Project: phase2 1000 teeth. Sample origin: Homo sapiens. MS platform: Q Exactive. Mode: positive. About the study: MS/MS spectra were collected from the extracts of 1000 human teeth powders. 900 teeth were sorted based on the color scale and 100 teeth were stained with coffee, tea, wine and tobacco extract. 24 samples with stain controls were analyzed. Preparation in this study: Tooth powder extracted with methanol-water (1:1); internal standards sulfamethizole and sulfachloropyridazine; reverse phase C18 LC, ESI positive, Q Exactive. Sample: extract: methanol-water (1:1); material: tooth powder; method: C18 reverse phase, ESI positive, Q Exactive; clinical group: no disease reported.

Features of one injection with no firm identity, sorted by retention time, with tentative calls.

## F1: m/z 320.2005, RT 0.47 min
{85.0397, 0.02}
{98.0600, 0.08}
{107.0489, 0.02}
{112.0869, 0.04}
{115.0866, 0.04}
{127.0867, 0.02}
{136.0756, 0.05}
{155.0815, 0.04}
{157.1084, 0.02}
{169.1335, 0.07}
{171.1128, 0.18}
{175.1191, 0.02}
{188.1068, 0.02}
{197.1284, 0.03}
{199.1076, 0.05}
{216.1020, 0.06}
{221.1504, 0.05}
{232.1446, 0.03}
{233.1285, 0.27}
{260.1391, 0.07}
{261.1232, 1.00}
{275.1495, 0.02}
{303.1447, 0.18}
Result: Fragments with one fitting formula: 171.1128 C8H15N2O2+, 169.1335 C9H17N2O+, 98.0600 C5H8NO+.

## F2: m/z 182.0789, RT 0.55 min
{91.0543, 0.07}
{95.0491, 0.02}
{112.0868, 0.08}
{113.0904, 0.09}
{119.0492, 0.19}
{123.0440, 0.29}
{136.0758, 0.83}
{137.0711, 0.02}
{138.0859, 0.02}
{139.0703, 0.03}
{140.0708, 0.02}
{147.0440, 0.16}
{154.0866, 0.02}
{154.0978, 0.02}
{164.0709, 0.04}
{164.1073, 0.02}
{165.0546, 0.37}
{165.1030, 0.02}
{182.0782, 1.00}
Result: Ion formula probably C7H13NNaO3+. Another ion of the same compound would help confirm this.

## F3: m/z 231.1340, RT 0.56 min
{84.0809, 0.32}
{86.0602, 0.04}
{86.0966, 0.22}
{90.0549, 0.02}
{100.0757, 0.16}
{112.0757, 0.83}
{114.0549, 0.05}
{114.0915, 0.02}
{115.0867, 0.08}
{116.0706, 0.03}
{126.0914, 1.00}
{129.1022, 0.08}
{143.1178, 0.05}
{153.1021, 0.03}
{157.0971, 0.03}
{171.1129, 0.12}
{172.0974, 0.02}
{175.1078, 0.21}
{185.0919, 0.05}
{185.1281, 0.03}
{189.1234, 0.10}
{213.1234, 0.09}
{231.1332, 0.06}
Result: [M+H]+ of C10H18N2O4; a weak lead is N,N'-Diacetyl-lysine, CC(=O)NCCCCC(NC(C)=O)C(=O)O or something close to it. Estimated probability 0.51.
Ranked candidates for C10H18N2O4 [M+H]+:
N,N'-Diacetyl-lysine, CC(=O)NCCCCC(NC(C)=O)C(=O)O: 0.35
something else: 0.65
Fragment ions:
84.0809: C5H10N+
86.0602: C4H8NO+
86.0966: C5H12N+
100.0757: C5H10NO+
112.0757: C6H10NO+
114.0549: C5H8NO2+
115.0867: C5H11N2O+
126.0914: C7H12NO+
129.1022: C6H13N2O+
143.1178: C7H15N2O+ loss of C3H4O3
171.1129: C8H15N2O2+ loss of C2H4O2
175.1078: C7H15N2O3+ loss of C3H4O
185.0919: C8H13N2O3+ loss of C2H6O
189.1234: C8H17N2O3+ loss of C2H2O
213.1234: C10H17N2O3+ loss of H2O
231.1332: precursor

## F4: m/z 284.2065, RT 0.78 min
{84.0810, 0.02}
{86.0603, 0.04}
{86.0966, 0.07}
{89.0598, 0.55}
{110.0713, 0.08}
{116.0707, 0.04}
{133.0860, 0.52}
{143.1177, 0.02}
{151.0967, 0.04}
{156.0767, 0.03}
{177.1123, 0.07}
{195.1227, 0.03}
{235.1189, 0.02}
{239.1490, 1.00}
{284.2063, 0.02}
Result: C12H30NO6+; most likely C12H26O6 as [M+NH4]+. No structure assigned. Estimated probability 0.84.
Fragment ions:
89.0598: C4H9O2+
133.0860: C6H13O3+
239.1490: C10H23O6+ loss of C2H7N
284.2063: precursor

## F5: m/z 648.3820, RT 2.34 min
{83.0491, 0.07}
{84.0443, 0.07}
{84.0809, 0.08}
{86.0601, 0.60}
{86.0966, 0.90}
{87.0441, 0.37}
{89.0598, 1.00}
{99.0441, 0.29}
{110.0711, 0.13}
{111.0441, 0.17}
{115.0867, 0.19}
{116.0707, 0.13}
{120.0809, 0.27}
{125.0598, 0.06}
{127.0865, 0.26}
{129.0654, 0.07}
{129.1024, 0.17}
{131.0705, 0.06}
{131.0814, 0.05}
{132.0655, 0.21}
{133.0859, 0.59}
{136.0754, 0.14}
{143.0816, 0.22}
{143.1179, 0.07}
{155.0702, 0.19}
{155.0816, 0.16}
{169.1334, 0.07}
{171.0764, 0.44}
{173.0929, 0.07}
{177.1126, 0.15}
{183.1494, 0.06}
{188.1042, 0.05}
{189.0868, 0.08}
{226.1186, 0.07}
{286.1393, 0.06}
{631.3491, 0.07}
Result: Tentative formulas, best first: C32H55N3NaO9+ (score 0.11, explains 100%). Fragments with one fitting formula: 171.0764 C7H11N2O3+, 169.1334 C9H17N2O+, 155.0816 C7H11N2O2+, 155.0702 C8H11O3+, 143.1179 C7H15N2O+, 143.0816 C6H11N2O2+, 136.0754 C8H10NO+, 133.0859 C6H13O3+, 132.0655 C5H10NO3+, 131.0814 C5H11N2O2+, 131.0705 C6H11O3+, 129.1024 C6H13N2O+, 129.0654 C5H9N2O2+, 127.0865 C6H11N2O+, 125.0598 C7H9O2+, 120.0809 C8H10N+, 116.0707 C5H10NO2+, 115.0867 C5H11N2O+, 111.0441 C6H7O2+, 110.0711 C5H8N3+, 99.0441 C5H7O2+, 89.0598 C4H9O2+, 87.0441 C4H7O2+, 86.0966 C5H12N+, 86.0601 C4H8NO+, 84.0809 C5H10N+, 84.0443 C4H6NO+, 83.0491 C5H7O+. Possible markers: 133.0859 (polyethylene glycol unit), 120.0809 (phenylalanine immonium), 89.0598 (polyethylene glycol unit).

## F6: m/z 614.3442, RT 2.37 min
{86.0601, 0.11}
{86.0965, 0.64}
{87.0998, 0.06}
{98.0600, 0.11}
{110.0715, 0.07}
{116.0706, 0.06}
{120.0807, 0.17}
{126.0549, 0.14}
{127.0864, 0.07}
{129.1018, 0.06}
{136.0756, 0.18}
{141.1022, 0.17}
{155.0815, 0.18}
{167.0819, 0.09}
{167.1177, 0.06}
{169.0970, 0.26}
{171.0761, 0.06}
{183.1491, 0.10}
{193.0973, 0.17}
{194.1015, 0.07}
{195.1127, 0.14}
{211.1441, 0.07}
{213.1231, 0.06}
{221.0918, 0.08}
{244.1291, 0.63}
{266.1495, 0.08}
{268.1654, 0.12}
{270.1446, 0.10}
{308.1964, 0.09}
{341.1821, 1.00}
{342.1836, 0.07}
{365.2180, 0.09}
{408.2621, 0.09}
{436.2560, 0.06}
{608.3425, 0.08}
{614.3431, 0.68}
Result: Fragments with one fitting formula: 171.0761 C7H11N2O3+, 169.0970 C8H13N2O2+, 167.1177 C9H15N2O+, 167.0819 C8H11N2O2+, 155.0815 C7H11N2O2+, 141.1022 C7H13N2O+, 136.0756 C8H10NO+, 127.0864 C6H11N2O+, 126.0549 C6H8NO2+, 120.0807 C8H10N+, 116.0706 C5H10NO2+, 110.0715 C5H8N3+, 98.0600 C5H8NO+, 86.0965 C5H12N+, 86.0601 C4H8NO+. Possible markers: 136.0756 (tyrosine immonium), 120.0807 (phenylalanine immonium), 86.0965 (leucine or isoleucine immonium).

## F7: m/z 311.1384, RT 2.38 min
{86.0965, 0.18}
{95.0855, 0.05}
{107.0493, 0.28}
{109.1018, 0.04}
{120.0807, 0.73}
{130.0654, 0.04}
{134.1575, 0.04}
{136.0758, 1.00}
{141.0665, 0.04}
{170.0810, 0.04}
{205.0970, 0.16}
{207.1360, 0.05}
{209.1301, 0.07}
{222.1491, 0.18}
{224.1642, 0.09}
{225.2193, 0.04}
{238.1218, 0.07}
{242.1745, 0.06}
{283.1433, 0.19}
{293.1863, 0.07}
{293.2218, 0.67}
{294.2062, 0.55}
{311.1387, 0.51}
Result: C18H19N2O3+; most likely C18H18N2O3 as [M+H]+. No structure assigned. Estimated probability 0.89.
Ranked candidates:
cyclo(L-Tyr-Phe), O=C1NC(Cc2ccc(O)cc2)C(=O)NC1Cc1ccccc1 as [M+H]+: 0.29
Tyr-Phe, NC(Cc1ccc(O)cc1)C(=O)NC(Cc1ccccc1)C(=O)O as [M+H-H2O]+: 0.03
something else: 0.68
Fragment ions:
86.0965: C5H12N+
95.0855: C7H11+
107.0493: C7H7O+
109.1018: C8H13+
120.0807: C8H10N+
130.0654: C9H8N+
136.0758: C8H10NO+
141.0665: C6H9N2O2+
170.0810: C8H12NO3+
205.0970: C11H13N2O2+
238.1218: C16H16NO+ loss of C2H3NO2
283.1433: C17H19N2O2+ loss of CO
311.1387: precursor

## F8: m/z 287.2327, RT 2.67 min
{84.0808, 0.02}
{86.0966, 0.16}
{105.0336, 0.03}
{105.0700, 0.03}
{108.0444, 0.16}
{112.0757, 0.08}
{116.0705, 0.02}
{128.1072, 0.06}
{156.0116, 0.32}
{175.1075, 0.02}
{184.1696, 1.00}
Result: Fragments with one fitting formula: 128.1072 C7H14NO+, 112.0757 C6H10NO+, 86.0966 C5H12N+. Possible markers: 86.0966 (leucine or isoleucine immonium).
